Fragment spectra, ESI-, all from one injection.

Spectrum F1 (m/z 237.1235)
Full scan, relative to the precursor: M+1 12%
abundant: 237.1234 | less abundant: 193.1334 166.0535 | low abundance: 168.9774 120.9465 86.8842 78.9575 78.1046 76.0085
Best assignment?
Tentative composition C12H17N2O3-. A better scan would help confirm this. tR 1264 s. Energy setting: 35.

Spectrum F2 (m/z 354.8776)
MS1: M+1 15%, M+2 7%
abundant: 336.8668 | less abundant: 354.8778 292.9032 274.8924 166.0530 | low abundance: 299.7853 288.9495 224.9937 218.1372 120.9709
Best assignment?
Likely inorganic or metal-containing ion. Confidence 0.80. tR 1264 s. Energy setting: 35.

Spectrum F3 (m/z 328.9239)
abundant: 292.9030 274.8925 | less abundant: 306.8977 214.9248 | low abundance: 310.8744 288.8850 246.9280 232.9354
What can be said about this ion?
Likely inorganic or metal-containing ion. Confidence 0.80. tR 1267 s. Energy setting: 35.

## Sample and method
Organism: Mus musculus
Acquired on: Thermo Q Exactive Orbitrap
Time: embryonic day 15
Material: fetal brain
Treatment: 13C-glucose infusion of dam for 3 hours
Genotype: wild type dam
Health: normal pregnancy (euglycemic)
Run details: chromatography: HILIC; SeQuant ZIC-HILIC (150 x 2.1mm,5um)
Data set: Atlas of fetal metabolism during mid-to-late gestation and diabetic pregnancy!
